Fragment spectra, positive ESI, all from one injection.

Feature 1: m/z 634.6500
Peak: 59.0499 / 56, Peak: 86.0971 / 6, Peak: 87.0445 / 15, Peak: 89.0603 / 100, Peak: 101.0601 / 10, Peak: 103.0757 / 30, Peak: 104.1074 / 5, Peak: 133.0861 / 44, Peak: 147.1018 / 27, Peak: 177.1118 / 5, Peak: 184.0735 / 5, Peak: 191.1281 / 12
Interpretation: By mass alone: 89.0603 C4H9O2+, 87.0445 C4H7O2+, 86.0971 C5H12N+, 59.0499 C3H7O+. Commonly read as 89.0603 (polyethylene glycol unit), though other structures fit. Retention 4.5 min.

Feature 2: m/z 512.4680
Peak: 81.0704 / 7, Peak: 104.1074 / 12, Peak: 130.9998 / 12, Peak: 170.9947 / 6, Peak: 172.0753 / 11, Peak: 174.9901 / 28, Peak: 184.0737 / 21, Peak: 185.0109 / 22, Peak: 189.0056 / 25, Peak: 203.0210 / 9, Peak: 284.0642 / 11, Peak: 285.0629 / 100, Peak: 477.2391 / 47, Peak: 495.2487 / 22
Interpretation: By mass alone: 104.1074 C5H14NO+, 81.0704 C6H9+. Retention 4.9 min.

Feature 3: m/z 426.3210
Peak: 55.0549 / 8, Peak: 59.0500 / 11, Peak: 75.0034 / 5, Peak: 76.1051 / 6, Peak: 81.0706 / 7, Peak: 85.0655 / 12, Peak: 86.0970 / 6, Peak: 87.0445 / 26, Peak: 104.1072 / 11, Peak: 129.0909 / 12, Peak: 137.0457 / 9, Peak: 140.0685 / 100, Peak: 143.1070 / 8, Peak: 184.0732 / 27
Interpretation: Ion formula probably C24H44NO5+. This scan alone may not settle the call. Some main peaks are unassigned, so the spectrum may be mixed. Retention 4.7 min.

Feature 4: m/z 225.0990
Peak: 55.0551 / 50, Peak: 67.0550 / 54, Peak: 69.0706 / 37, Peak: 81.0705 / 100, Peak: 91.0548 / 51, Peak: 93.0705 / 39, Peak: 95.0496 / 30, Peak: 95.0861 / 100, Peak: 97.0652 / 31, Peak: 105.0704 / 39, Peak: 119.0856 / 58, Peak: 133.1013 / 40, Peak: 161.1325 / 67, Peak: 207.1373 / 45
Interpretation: By mass alone: 133.1013 C10H13+, 119.0856 C9H11+, 105.0704 C8H9+, 95.0861 C7H11+, 93.0705 C7H9+, 91.0548 C7H7+, 81.0705 C6H9+, 69.0706 C5H9+, 67.0550 C5H7+, 55.0551 C4H7+. Commonly read as 91.0548 (benzyl or tropylium), though other structures fit. Retention 4.5 min.

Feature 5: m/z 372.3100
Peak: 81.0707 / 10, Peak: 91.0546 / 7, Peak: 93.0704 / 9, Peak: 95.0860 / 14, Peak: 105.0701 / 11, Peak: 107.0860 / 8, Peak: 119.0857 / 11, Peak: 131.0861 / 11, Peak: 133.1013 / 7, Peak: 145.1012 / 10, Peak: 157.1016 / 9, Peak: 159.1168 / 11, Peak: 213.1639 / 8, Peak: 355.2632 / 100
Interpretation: The ion is C21H42NO4+. This scan alone may not settle the call. Some main peaks are unassigned, so the spectrum may be mixed. Retention 5.1 min.

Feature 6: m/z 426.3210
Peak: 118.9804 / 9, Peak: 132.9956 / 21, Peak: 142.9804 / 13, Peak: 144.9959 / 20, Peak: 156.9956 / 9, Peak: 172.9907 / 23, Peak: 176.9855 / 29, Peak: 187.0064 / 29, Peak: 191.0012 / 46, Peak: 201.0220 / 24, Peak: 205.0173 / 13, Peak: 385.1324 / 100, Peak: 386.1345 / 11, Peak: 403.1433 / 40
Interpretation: The ion is C24H44NO5+. This scan alone may not settle the call. Some main peaks are unassigned, so the spectrum may be mixed. Retention 5.7 min.

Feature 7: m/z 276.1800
Peak: 67.0547 / 15 [C5H7+], Peak: 70.0256 / 21, Peak: 70.0289 / 20 [C3H4NO+], Peak: 93.0706 / 15 [C7H9+], Peak: 105.0702 / 12 [C8H9+], Peak: 111.0446 / 14 [C6H7O2+], Peak: 118.0652 / 14 [C8H8N+], Peak: 131.0847 / 14 [C10H11+], Peak: 176.1434 / 100 [C12H18N+], Peak: 180.8877 / 17, Peak: 191.1070 / 14 [C12H15O2+], Peak: 209.1176 / 21 [C12H17O3+], Peak: 227.1268 / 23 [C12H19O4+], Peak: 245.1386 / 17 [C12H21O5+]
Interpretation: Ion formula probably C13H26NO5+. This scan alone may not settle the call. Retention 4.8 min.

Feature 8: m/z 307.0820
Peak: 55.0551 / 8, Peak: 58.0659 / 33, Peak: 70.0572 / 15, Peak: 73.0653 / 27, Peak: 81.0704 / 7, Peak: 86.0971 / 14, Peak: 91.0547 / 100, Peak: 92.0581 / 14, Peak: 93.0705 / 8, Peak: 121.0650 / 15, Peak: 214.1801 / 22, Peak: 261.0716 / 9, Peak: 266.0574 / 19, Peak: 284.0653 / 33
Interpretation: The ion is C16H11N4O3+. This scan alone may not settle the call. Retention 4.3 min.

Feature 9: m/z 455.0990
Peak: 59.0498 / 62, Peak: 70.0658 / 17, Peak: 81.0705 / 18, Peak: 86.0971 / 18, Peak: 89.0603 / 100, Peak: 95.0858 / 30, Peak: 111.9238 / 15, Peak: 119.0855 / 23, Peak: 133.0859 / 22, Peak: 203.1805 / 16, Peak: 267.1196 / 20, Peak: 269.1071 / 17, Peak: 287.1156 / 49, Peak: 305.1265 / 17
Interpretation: By mass alone: 95.0858 C7H11+, 89.0603 C4H9O2+, 86.0971 C5H12N+, 81.0705 C6H9+, 70.0658 C4H8N+, 59.0498 C3H7O+. Commonly read as 89.0603 (polyethylene glycol unit), 86.0971 (leucine or isoleucine immonium), 70.0658 (proline immonium), though other structures fit. Retention 5.1 min.

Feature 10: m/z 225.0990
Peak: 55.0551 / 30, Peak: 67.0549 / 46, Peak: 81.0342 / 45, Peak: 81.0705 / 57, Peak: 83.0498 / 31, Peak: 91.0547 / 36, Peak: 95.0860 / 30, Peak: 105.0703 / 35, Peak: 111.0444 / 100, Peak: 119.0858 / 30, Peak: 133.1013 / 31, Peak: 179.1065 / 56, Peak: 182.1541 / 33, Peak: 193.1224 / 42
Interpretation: By mass alone: 133.1013 C10H13+, 119.0858 C9H11+, 105.0703 C8H9+, 95.0860 C7H11+, 91.0547 C7H7+, 81.0705 C6H9+, 67.0549 C5H7+, 55.0551 C4H7+. Commonly read as 91.0547 (benzyl or tropylium), though other structures fit. Retention 4.0 min.

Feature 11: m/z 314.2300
Peak: 60.0816 / 9 [C3H10N+], Peak: 85.0290 / 100 [C4H5O2+], Peak: 116.9848 / 7, Peak: 131.0004 / 14, Peak: 143.0002 / 6, Peak: 170.9950 / 6, Peak: 174.9900 / 10, Peak: 185.0108 / 7, Peak: 189.0058 / 13, Peak: 203.0212 / 5, Peak: 273.0633 / 27, Peak: 291.0741 / 30, Peak: 309.0851 / 7, Peak: 314.2326 / 43 [C17H32NO4+ precursor]
Interpretation: Ion formula probably C17H32NO4+. Retention 4.7 min.

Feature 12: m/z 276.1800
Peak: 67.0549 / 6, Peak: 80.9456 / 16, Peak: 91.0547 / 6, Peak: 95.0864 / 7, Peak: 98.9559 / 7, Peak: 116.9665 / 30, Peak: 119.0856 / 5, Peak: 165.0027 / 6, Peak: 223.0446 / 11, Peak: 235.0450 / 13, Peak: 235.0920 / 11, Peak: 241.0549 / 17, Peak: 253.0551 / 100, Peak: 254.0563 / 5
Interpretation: Ion formula probably C13H26NO5+. The call may need more than this one scan. Some main peaks are unassigned, so the spectrum may be mixed. Retention 4.1 min.

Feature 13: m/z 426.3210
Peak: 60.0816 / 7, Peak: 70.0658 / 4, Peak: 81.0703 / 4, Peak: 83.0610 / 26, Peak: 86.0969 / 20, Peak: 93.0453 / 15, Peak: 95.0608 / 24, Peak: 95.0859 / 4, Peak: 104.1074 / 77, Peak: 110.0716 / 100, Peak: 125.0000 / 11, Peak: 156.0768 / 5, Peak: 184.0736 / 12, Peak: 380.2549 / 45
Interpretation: By mass alone: 104.1074 C5H14NO+, 95.0608 C5H7N2+, 86.0969 C5H12N+, 83.0610 C4H7N2+, 60.0816 C3H10N+. Commonly read as 104.1074 (choline), though other structures fit. Retention 4.2 min.

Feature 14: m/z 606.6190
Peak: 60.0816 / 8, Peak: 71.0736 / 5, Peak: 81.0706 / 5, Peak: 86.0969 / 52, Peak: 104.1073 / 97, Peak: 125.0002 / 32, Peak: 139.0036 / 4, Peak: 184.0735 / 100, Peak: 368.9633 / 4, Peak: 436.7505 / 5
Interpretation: By mass alone: 104.1073 C5H14NO+, 86.0969 C5H12N+, 60.0816 C3H10N+. Commonly read as 104.1073 (choline), though other structures fit. Retention 5.3 min.

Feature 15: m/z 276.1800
Peak: 56.9656 / 19, Peak: 57.0707 / 54 [C4H9+], Peak: 70.0658 / 55, Peak: 71.0694 / 14, Peak: 71.0863 / 18 [C5H11+], Peak: 81.0703 / 17 [C6H9+], Peak: 88.0761 / 15, Peak: 89.0603 / 53 [C4H9O2+], Peak: 89.0796 / 22, Peak: 106.0867 / 17, Peak: 133.0862 / 24 [C6H13O3+], Peak: 151.0964 / 100 [C6H15O4+], Peak: 184.9320 / 17, Peak: 208.8832 / 20
Interpretation: Ion formula probably C13H26NO5+. This scan alone may not settle the call. Retention 5.3 min.

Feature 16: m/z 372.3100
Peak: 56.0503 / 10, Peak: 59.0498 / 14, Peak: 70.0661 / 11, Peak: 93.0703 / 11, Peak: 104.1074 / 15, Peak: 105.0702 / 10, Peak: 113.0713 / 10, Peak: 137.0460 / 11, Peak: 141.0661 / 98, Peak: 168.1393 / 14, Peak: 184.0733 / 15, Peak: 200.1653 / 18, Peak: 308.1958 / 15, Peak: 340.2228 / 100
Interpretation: Ion formula probably C21H42NO4+. This scan alone may not settle the call. Retention 4.6 min.

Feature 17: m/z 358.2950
Peak: 55.0551 / 40 [C4H7+], Peak: 67.0550 / 56 [C5H7+], Peak: 81.0705 / 100 [C6H9+], Peak: 93.0703 / 55 [C7H9+], Peak: 95.0861 / 93 [C7H11+], Peak: 105.0704 / 47 [C8H9+], Peak: 107.0860 / 67 [C8H11+], Peak: 109.1016 / 43 [C8H13+], Peak: 121.1017 / 45 [C9H13+], Peak: 133.1013 / 42 [C10H13+], Peak: 135.1169 / 50 [C10H15+], Peak: 147.1170 / 41 [C11H15+], Peak: 148.1203 / 37, Peak: 202.1678 / 36
Interpretation: Ion formula probably C20H40NO4+. This scan alone may not settle the call. Retention 5.5 min.

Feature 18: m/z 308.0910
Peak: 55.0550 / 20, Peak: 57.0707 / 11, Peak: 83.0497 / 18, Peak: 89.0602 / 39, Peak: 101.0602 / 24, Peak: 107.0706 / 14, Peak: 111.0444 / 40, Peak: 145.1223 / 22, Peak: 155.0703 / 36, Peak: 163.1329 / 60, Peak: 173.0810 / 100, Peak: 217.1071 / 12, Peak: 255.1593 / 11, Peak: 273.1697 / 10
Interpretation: By mass alone: 107.0706 C4H11O3+, 89.0602 C4H9O2+, 57.0707 C4H9+, 55.0550 C4H7+. Commonly read as 89.0602 (polyethylene glycol unit), though other structures fit. Candidate ion formulas, none certain: C10H18N3O6S+ (85% of fragment height). Retention 4.9 min.

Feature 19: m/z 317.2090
Peak: 67.0549 / 18 [C5H7+], Peak: 72.0452 / 17, Peak: 81.0706 / 9 [C6H9+], Peak: 84.9602 / 7, Peak: 91.0546 / 21 [C7H7+], Peak: 95.0859 / 20 [C7H11+], Peak: 105.0705 / 8 [C8H9+], Peak: 110.0717 / 100, Peak: 146.0603 / 20, Peak: 156.0770 / 24, Peak: 184.0735 / 8, Peak: 188.0704 / 24, Peak: 285.1878 / 7 [C19H25O2+], Peak: 317.2076 / 8
Interpretation: Ion formula probably C20H29O3+. This scan alone may not settle the call. Retention 4.3 min.

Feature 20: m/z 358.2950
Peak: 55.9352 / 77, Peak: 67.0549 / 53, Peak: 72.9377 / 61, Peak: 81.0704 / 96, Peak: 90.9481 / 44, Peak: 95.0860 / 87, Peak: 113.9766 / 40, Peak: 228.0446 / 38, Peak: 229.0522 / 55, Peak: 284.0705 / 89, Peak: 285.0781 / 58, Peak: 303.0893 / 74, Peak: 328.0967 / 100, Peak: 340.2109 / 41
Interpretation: Ion formula probably C20H40NO4+. This scan alone may not settle the call. Some main peaks are unassigned, so the spectrum may be mixed. Retention 4.8 min.

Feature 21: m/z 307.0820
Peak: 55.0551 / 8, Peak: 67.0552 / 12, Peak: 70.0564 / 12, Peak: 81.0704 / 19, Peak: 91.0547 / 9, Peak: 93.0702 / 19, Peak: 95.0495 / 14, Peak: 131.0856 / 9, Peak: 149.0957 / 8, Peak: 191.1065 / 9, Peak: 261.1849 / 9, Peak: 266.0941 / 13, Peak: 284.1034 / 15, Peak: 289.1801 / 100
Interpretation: Ion formula probably C15H15O7+. The call may need more than this one scan. Retention 4.8 min.

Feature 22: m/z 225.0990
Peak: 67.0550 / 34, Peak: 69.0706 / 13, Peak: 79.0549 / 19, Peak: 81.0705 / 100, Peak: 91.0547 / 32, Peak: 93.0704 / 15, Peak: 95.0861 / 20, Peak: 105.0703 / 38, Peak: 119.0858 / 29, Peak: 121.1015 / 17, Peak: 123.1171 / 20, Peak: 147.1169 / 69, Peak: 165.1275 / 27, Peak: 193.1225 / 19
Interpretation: By mass alone: 121.1015 C9H13+, 119.0858 C9H11+, 105.0703 C8H9+, 95.0861 C7H11+, 93.0704 C7H9+, 91.0547 C7H7+, 81.0705 C6H9+, 79.0549 C6H7+, 69.0706 C5H9+, 67.0550 C5H7+. Commonly read as 91.0547 (benzyl or tropylium), though other structures fit. Retention 5.7 min.

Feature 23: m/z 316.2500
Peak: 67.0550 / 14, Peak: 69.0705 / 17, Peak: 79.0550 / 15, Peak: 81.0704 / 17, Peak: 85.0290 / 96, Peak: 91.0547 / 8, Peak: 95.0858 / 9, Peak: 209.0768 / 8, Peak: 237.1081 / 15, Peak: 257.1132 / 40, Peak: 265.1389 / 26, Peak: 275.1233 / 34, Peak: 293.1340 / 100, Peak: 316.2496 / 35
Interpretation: The ion is C17H34NO4+. This scan alone may not settle the call. Retention 5.1 min.

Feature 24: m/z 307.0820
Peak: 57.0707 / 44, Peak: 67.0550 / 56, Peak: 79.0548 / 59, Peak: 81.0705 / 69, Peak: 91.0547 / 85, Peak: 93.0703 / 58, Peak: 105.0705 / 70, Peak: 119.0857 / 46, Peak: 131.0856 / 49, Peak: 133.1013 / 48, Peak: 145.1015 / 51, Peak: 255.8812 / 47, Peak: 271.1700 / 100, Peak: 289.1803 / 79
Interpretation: By mass alone: 145.1015 C11H13+, 133.1013 C10H13+, 119.0857 C9H11+, 105.0705 C8H9+, 93.0703 C7H9+, 91.0547 C7H7+, 81.0705 C6H9+, 79.0548 C6H7+, 67.0550 C5H7+, 57.0707 C4H9+. Commonly read as 91.0547 (benzyl or tropylium), though other structures fit. Retention 5.5 min.

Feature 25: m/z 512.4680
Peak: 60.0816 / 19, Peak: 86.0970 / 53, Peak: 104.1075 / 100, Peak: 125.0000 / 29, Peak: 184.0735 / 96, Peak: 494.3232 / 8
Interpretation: By mass alone: 104.1075 C5H14NO+, 86.0970 C5H12N+, 60.0816 C3H10N+. Commonly read as 104.1075 (choline), though other structures fit. Retention 5.2 min.

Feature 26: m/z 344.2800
Peak: 67.0549 / 57 [C5H7+], Peak: 69.0706 / 36 [C5H9+], Peak: 79.0549 / 57 [C6H7+], Peak: 81.0341 / 36 [C5H5O+], Peak: 81.0705 / 100 [C6H9+], Peak: 91.0548 / 32 [C7H7+], Peak: 93.0704 / 48 [C7H9+], Peak: 95.0496 / 32 [C6H7O+], Peak: 95.0860 / 37 [C7H11+], Peak: 99.0810 / 32 [C6H11O+], Peak: 107.0859 / 32 [C8H11+], Peak: 109.0652 / 41 [C7H9O+], Peak: 121.1014 / 38 [C9H13+], Peak: 123.0807 / 43 [C8H11O+]
Interpretation: Ion formula probably C19H38NO4+. Retention 5.4 min.

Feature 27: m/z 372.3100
Peak: 81.0705 / 13 [C6H9+], Peak: 93.0705 / 13 [C7H9+], Peak: 95.0860 / 15 [C7H11+], Peak: 105.0702 / 15 [C8H9+], Peak: 107.0860 / 15 [C8H11+], Peak: 119.0861 / 15 [C9H11+], Peak: 131.0856 / 13 [C10H11+], Peak: 133.1015 / 11 [C10H13+], Peak: 145.1014 / 22 [C11H13+], Peak: 157.1017 / 11 [C12H13+], Peak: 159.1170 / 13 [C12H15+], Peak: 213.1647 / 13, Peak: 239.1796 / 10, Peak: 355.2635 / 100
Interpretation: Ion formula probably C21H42NO4+. This scan alone may not settle the call. Retention 5.6 min.

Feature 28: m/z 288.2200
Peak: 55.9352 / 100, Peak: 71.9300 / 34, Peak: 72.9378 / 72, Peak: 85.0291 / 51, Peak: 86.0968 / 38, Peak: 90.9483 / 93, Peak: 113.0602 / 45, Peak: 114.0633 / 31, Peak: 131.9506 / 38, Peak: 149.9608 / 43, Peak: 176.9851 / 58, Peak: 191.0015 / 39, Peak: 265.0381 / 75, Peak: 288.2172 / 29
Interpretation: By mass alone: 86.0968 C5H12N+, 85.0291 C4H5O2+. Commonly read as 86.0968 (leucine or isoleucine immonium), though other structures fit. Retention 4.2 min.

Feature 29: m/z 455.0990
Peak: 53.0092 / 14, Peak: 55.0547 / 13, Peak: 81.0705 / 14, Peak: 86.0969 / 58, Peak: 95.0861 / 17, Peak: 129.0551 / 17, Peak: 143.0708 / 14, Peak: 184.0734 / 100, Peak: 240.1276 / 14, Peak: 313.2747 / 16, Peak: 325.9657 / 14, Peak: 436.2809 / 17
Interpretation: By mass alone: 95.0861 C7H11+, 86.0969 C5H12N+, 81.0705 C6H9+, 55.0547 C4H7+. Retention 5.7 min.

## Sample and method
Source: Papio
MS platform: Q Exactive
Preparation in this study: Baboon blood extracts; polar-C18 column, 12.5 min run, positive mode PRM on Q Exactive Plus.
Material: blood
Method: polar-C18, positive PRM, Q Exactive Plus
Data set: Massive UTEP BB Pos PRM 04192019
Accession: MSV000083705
